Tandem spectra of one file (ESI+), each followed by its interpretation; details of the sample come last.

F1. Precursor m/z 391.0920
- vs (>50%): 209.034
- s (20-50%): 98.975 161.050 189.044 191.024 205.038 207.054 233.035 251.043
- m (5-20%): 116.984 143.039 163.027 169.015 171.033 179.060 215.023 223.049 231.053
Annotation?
Probably not a sample metabolite as such: calcium adduct ion, CaC15H22NO7Na+. Estimated probability 0.60. It comes off at 1.3 min.

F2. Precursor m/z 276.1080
- vs (>50%): 98.060 [C5H8NO+ loss of C6H10O6] 193.045
- s (20-50%): 116.068 184.041 216.086 [C9H14NO5+ loss of C2H4O2] 223.030
- m (5-20%): 98.974 107.049 [C7H7O+ loss of C4H11NO6] 109.029 [C6H5O2+ loss of C5H13NO5] 140.070 [C7H10NO2+ loss of C4H8O5] 141.992 142.030 144.065 [C6H10NO3+ loss of C5H8O4] 149.011 149.058 202.052 237.026 241.038
Best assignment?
Ion C11H18NO7+, likely [M+H]+ of C11H17NO7; structure open. This scan alone may not settle the call. Estimated probability 0.76. It comes off at 1.4 min.

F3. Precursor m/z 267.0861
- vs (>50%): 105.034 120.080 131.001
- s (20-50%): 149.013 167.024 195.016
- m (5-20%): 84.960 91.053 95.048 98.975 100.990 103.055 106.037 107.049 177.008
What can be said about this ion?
Neutral losses: C6H10O5 to 105.034. By mass alone: 120.080 C8H10N+, 107.049 C7H7O+. Often a marker: 120.080 (phenylalanine immonium); isomers are possible. It comes off at 1.6 min.

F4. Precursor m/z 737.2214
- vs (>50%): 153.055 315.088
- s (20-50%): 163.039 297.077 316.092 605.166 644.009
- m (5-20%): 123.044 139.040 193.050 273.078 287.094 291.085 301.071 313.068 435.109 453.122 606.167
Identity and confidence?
By mass alone: 153.055 C8H9O3+, 123.044 C7H7O2+. It comes off at 1.8 min.

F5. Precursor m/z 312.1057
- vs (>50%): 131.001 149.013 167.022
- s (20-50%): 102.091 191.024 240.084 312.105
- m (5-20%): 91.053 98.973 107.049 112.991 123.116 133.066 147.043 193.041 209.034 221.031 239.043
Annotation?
The ion is C12H19NNaO7+. This ion alone may not settle the call. Much of the strong signal is not assigned to this ion. It comes off at 2.3 min.

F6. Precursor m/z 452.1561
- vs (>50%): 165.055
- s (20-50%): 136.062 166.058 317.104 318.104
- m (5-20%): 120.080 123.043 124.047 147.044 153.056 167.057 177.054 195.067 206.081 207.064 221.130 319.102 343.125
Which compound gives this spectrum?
By mass alone: 120.080 C8H10N+. It comes off at 3.0 min.

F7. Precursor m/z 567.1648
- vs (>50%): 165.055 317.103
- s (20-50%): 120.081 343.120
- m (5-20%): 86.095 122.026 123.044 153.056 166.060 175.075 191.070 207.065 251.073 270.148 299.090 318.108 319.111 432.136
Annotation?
By mass alone: 123.044 C7H7O2+, 120.081 C8H10N+. Often a marker: 120.081 (phenylalanine immonium); isomers are possible. It comes off at 3.1 min.

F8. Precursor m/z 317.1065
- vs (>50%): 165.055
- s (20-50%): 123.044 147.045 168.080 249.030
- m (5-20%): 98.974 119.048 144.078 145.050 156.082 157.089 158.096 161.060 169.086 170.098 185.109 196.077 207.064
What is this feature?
Probably not a sample metabolite as such: calcium adduct ion, CaC11H22N4O2Cl+. Estimated probability 0.52. It comes off at 3.4 min.

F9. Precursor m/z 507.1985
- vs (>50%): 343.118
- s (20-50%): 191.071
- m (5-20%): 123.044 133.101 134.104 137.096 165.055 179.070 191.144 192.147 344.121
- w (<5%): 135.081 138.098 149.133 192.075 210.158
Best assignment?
By mass alone: 137.096 C9H13O+, 133.101 C10H13+, 123.044 C7H7O2+. It comes off at 3.4 min.

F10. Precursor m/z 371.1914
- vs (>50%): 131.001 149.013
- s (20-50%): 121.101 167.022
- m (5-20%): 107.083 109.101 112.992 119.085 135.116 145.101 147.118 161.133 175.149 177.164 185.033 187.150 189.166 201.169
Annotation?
By mass alone: 145.101 C11H13+, 121.101 C9H13+, 109.101 C8H13+. It comes off at 4.7 min.

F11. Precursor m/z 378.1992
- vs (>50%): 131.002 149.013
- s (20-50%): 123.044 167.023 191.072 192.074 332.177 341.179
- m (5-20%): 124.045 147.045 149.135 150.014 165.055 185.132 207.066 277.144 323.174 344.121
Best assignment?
By mass alone: 123.044 C7H7O2+. It comes off at 5.0 min.

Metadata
Organism or sample type: Malus domestica
Mass spectrometer: maXis
Sample: method: maXis Impact HD, C18, positive; strain: Granny; material: apple cider; extract: ethanol-water (9:1)
Keywords: apple cider
